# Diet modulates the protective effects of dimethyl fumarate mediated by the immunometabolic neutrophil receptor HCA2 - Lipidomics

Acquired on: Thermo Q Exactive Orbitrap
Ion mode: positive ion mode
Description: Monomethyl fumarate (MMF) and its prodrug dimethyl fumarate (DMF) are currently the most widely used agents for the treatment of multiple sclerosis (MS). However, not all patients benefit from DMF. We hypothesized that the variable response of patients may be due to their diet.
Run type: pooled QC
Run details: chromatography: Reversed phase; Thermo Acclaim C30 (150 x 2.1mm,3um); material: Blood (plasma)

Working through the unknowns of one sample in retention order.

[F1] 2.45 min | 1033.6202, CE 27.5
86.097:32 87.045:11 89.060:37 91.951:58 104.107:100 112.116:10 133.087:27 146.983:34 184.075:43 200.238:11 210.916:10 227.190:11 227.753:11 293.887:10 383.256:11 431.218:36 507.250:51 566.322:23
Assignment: Low-mass fragments fit 104.107 C5H14NO+, 89.060 C4H9O2+, 87.045 C4H7O2+, 86.097 C5H12N+. Often a marker: 104.107 (choline), 89.060 (polyethylene glycol unit); isomers are possible. No formula scored well. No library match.

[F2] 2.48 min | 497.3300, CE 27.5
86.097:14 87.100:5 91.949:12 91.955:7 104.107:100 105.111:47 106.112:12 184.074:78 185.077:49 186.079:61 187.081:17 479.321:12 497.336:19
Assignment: Losses from the precursor: H2O to 479.321. Low-mass fragments fit 104.107 C5H14NO+, 86.097 C5H12N+. Often a marker: 104.107 (choline); isomers are possible. No formula scored well. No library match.

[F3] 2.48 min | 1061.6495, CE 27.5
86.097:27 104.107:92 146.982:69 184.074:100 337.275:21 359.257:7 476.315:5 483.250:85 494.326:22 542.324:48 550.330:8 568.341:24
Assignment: Ion formula probably C52H100N2NaO14P2+.
Assigned peaks: m/z 146.982 C2H5NaO4P+ | m/z 104.107 C5H14NO+ | m/z 86.097 C5H12N+

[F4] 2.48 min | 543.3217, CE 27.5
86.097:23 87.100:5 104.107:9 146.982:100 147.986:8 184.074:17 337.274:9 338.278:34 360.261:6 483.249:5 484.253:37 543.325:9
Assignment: A weak lead: LPC 18:2, C26H50NO7P, [M+Na]+. What was isolated is the M+1 isotope of that ion.

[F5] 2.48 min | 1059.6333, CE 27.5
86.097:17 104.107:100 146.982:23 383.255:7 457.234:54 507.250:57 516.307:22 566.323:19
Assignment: Low-mass fragments fit 104.107 C5H14NO+, 86.097 C5H12N+. Often a marker: 104.107 (choline), 86.097 (leucine or isoleucine immonium); isomers are possible. No formula scored well. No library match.

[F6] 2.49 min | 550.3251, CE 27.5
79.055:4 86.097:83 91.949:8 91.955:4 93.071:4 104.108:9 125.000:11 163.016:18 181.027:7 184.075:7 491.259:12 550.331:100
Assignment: Ion formula probably C30H49NO6P+. Likely class: Glycerophospholipids.
Structure candidates for C30H49NO6P [M]+, most likely first: CCC=CCC=CCC=CCC=CCC=CCC=CCCC(=O)OCC1COP(=O)(OCC[N+](C)(C)C)O1 (in silico): 0.09 | something else: 0.91
Assigned peaks: m/z 550.331 precursor | m/z 491.259 C27H40O6P+ (C3H9N lost) | m/z 181.027 C5H10O5P+ | m/z 163.016 C5H8O4P+ | m/z 125.000 C2H6O4P+ | m/z 104.108 C5H14NO+ | m/z 93.071 C7H9+ | m/z 86.097 C5H12N+ | m/z 79.055 C6H7+

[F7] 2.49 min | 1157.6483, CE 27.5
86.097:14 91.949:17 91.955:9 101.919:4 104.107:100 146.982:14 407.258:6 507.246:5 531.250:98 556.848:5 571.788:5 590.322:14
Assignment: Ion formula probably C60H100N2NaO14P2+. Another ion of the same compound would help confirm this. Some main peaks are unassigned, so the spectrum may be mixed.

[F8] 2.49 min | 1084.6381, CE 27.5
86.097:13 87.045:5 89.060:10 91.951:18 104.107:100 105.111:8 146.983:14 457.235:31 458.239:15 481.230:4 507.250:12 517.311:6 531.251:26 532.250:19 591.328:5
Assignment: Low-mass fragments fit 104.107 C5H14NO+, 89.060 C4H9O2+, 86.097 C5H12N+. Often a marker: 104.107 (choline); isomers are possible. No formula scored well. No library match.

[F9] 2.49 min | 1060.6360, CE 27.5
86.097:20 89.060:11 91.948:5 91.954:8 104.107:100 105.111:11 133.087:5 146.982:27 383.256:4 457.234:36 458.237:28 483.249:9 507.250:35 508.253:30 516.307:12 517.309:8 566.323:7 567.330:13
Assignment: Low-mass fragments fit 104.107 C5H14NO+, 89.060 C4H9O2+, 86.097 C5H12N+. Often a marker: 104.107 (choline); isomers are possible. No formula scored well. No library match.

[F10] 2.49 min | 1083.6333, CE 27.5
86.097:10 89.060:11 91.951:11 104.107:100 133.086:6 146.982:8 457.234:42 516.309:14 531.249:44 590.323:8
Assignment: Low-mass fragments fit 104.107 C5H14NO+, 89.060 C4H9O2+, 86.097 C5H12N+. Often a marker: 104.107 (choline); isomers are possible. No formula scored well. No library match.

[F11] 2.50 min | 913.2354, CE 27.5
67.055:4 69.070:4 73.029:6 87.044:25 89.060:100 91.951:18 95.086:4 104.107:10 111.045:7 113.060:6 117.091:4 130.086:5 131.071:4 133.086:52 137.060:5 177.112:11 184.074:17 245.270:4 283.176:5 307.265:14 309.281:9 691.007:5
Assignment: Low-mass fragments fit 104.107 C5H14NO+, 89.060 C4H9O2+, 87.044 C4H7O2+, 73.029 C3H5O2+. Often a marker: 89.060 (polyethylene glycol unit); isomers are possible. No formula scored well. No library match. The spectrum may be mixed.

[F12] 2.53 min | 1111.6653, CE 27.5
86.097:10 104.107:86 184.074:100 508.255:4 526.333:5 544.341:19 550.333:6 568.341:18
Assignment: Ion formula probably C56H100N2NaO14P2+. What was isolated is the M+2 isotope of that ion.

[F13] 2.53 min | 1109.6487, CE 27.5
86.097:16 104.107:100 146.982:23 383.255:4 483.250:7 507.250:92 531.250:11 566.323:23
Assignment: Ion formula probably C56H100N2NaO14P2+. Likely class: Glycerophospholipids.
Assigned peaks: m/z 146.982 C2H5NaO4P+ | m/z 104.107 C5H14NO+ | m/z 86.097 C5H12N+

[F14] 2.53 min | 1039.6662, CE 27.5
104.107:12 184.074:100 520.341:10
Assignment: Ion formula probably C52H101N2O14P2+. Likely class: Glycerophospholipids.
Assigned peaks: m/z 184.074 C5H15NO4P+ | m/z 104.107 C5H14NO+

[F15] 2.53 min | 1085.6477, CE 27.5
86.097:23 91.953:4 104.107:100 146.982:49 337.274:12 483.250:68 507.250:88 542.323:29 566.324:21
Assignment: Low-mass fragments fit 104.107 C5H14NO+, 86.097 C5H12N+. Often a marker: 104.107 (choline); isomers are possible. No formula scored well. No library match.
